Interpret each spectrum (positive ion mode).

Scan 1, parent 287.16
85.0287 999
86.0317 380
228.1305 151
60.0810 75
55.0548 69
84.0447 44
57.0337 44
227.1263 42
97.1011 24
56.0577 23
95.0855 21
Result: Small ions: 85.0287 C4H5O2+, 60.0810 C3H10N+, 55.0548 C4H7+. Often a marker: 85.0287 (the acylcarnitine marker); isomers are possible. It comes off at 4.4 min.

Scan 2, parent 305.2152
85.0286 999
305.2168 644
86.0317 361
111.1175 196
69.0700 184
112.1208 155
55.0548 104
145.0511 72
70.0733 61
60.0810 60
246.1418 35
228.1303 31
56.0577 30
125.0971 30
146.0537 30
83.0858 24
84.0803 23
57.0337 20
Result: Ion formula probably C15H30NO5+. The selected precursor is its M+1 isotope peak. (p = 0.65). It comes off at 4.6 min.

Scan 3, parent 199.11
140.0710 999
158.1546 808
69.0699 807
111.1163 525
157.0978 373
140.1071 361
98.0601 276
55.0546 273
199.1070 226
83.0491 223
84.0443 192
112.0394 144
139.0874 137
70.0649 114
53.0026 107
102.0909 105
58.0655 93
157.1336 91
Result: Small ions: 140.0710 C7H10NO2+, 83.0491 C5H7O+, 69.0699 C5H9+, 58.0655 C3H8N+, 55.0546 C4H7+. It comes off at 4.5 min.

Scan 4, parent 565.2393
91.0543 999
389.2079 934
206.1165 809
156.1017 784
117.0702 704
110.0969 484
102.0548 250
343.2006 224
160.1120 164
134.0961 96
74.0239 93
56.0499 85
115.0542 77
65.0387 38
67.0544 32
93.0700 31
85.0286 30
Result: Small ions: 160.1120 C11H14N+, 156.1017 C8H14NO2+, 134.0961 C9H12N+, 117.0702 C9H9+, 115.0542 C9H7+, 110.0969 C7H12N+, 102.0548 C4H8NO2+, 91.0543 C7H7+, 74.0239 C2H4NO2+, 56.0499 C3H6N+. Often a marker: 91.0543 (benzyl or tropylium); isomers are possible. It comes off at 4.4 min.

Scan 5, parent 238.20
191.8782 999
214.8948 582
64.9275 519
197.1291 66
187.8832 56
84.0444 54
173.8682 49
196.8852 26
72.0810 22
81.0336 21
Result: Likely inorganic or metal-containing ion. (p = 0.80). It comes off at 4.7 min.

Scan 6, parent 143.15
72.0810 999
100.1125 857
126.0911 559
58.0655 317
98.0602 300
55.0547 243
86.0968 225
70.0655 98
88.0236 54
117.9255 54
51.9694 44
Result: The ion at 72.0810 would be the monomer if this is a proton-bound dimer. It comes off at 4.7 min.

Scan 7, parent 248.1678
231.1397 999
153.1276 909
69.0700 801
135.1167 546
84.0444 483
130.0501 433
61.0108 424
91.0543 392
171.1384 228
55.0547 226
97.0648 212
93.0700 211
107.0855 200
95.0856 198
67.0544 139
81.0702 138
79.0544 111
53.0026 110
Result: Small ions: 171.1384 C10H19O2+, 69.0700 C5H9+, 55.0547 C4H7+. It comes off at 4.5 min.

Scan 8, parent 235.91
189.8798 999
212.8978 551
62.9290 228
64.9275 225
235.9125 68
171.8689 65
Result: Likely inorganic or metal-containing ion. (p = 0.80). It comes off at 4.5 min.

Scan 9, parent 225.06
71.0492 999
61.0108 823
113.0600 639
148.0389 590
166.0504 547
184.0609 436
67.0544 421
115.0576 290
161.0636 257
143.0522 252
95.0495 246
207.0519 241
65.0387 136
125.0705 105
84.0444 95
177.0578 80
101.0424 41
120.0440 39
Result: Small ions: 113.0600 C6H9O2+, 95.0495 C6H7O+, 84.0444 C4H6NO+, 71.0492 C4H7O+, 67.0544 C5H7+, 65.0387 C5H5+. It comes off at 4.5 min.

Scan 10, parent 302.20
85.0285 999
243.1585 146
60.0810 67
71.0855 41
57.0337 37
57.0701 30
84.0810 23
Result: Small ions: 85.0285 C4H5O2+, 60.0810 C3H10N+. Often a marker: 85.0285 (the acylcarnitine marker); isomers are possible. It comes off at 4.4 min.

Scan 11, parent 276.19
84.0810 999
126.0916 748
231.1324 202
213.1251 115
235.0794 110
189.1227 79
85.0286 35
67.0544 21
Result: Unassigned. It comes off at 4.7 min.

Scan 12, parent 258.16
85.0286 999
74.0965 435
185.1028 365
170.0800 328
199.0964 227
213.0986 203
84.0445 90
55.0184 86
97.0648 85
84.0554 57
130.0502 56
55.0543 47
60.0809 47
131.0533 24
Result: Small ions: 97.0648 C6H9O+, 84.0554 C3H6N3+, 84.0445 C4H6NO+, 74.0965 C4H12N+, 55.0184 C3H3O+. It comes off at 4.8 min.

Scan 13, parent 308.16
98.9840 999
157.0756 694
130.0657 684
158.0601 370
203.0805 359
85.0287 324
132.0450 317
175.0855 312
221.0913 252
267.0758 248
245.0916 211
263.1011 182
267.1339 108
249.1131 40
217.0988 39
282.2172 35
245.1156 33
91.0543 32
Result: Small ions: 157.0756 C10H9N2+, 130.0657 C9H8N+, 85.0287 C4H5O2+. Often a marker: 130.0657 (indole methylene); isomers are possible. It comes off at 4.8 min.

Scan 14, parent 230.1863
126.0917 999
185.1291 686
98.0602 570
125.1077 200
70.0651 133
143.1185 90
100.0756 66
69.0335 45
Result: Small ions: 143.1185 C7H15N2O+, 126.0917 C7H12NO+, 125.1077 C7H13N2+, 100.0756 C5H10NO+, 98.0602 C5H8NO+, 70.0651 C4H8N+. It comes off at 4.4 min.

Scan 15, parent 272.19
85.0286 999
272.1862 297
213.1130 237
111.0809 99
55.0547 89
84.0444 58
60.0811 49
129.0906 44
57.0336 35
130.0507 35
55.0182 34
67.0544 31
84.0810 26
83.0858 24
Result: Small ions: 55.0547 C4H7+. It comes off at 4.5 min.

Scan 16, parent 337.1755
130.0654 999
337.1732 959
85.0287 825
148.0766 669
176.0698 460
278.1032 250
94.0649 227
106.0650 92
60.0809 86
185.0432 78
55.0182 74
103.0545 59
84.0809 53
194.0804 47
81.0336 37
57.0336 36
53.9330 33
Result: Small ions: 130.0654 C9H8N+, 106.0650 C7H8N+, 103.0545 C8H7+, 94.0649 C6H8N+, 85.0287 C4H5O2+, 84.0809 C5H10N+, 60.0809 C3H10N+, 55.0182 C3H3O+. Often a marker: 130.0654 (indole methylene), 85.0287 (the acylcarnitine marker); isomers are possible. It comes off at 4.8 min.

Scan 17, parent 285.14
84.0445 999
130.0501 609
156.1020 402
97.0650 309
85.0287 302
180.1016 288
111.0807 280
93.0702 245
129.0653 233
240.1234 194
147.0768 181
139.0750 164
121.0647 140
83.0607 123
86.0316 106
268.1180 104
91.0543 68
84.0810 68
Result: Small ions: 156.1020 C8H14NO2+, 147.0768 C5H11N2O3+, 93.0702 C7H9+, 91.0543 C7H7+, 85.0287 C4H5O2+, 84.0810 C5H10N+, 84.0445 C4H6NO+, 83.0607 C4H7N2+. Often a marker: 84.0445 (glutamate or glutamine fragment); isomers are possible. It comes off at 4.4 min.

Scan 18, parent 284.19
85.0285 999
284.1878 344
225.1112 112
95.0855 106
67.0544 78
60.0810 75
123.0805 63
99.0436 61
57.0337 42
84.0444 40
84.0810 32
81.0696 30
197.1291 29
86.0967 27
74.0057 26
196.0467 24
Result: Small ions: 95.0855 C7H11+, 67.0544 C5H7+, 60.0810 C3H10N+. It comes off at 4.5 min.

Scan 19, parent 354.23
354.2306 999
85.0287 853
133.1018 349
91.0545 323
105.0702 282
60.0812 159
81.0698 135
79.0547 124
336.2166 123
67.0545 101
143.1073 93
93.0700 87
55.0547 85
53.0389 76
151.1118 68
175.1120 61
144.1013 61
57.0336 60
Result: Small ions: 151.1118 C10H15O+, 143.1073 C8H15O2+, 133.1018 C10H13+, 105.0702 C8H9+, 93.0700 C7H9+, 91.0545 C7H7+, 85.0287 C4H5O2+, 81.0698 C6H9+, 79.0547 C6H7+, 67.0545 C5H7+, 60.0812 C3H10N+, 57.0336 C3H5O+, 55.0547 C4H7+, 53.0389 C4H5+. Often a marker: 91.0545 (benzyl or tropylium), 85.0287 (the acylcarnitine marker); isomers are possible. It comes off at 4.4 min.

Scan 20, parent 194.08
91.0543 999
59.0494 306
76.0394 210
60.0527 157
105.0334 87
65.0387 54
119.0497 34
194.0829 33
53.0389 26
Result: Small ions: 91.0543 C7H7+, 76.0394 C2H6NO2+, 65.0387 C5H5+, 59.0494 C3H7O+. Often a marker: 91.0543 (benzyl or tropylium); isomers are possible. It comes off at 4.4 min.

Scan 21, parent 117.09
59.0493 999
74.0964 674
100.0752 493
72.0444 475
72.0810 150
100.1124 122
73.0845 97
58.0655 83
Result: The ion at 59.0493 would be the monomer if this is a proton-bound dimer. Small ions: 72.0810 C4H10N+, 72.0444 C3H6NO+, 59.0493 C3H7O+, 58.0655 C3H8N+. It comes off at 4.6 min.

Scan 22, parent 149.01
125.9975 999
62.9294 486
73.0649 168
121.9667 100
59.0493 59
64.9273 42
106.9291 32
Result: No confident match or formula. It comes off at 4.6 min.

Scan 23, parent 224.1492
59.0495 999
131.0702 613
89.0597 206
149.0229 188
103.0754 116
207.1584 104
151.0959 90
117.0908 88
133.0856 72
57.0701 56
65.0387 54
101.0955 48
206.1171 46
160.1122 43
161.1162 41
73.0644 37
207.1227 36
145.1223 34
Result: Small ions: 133.0856 C6H13O3+, 117.0908 C6H13O2+, 103.0754 C5H11O2+, 89.0597 C4H9O2+, 59.0495 C3H7O+, 57.0701 C4H9+. Often a marker: 89.0597 (polyethylene glycol unit); isomers are possible. It comes off at 4.4 min.

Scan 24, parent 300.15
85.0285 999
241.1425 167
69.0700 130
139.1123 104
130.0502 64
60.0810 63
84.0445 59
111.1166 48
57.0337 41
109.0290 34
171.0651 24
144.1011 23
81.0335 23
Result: Small ions: 85.0285 C4H5O2+, 84.0445 C4H6NO+, 69.0700 C5H9+, 60.0810 C3H10N+. Often a marker: 85.0285 (the acylcarnitine marker); isomers are possible. It comes off at 4.6 min.

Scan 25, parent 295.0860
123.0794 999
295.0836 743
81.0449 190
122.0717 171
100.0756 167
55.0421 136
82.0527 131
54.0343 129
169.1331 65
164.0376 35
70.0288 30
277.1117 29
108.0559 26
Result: Small ions: 122.0717 C6H8N3+, 100.0756 C5H10NO+, 81.0449 C4H5N2+, 54.0343 C3H4N+. It comes off at 4.5 min.

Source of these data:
Organism: Homo sapiens
MS platform: Q Exactive
Study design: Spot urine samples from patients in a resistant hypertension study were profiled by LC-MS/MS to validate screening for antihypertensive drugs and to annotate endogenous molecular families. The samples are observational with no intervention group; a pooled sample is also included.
Run details: material: urine; extract: chloroform/methanol/water (1:3:1); clinical group: resistant hypertension patients; method: pHILIC, Q Exactive, positive mode MS/MS; smoking: NonSmoker
Title: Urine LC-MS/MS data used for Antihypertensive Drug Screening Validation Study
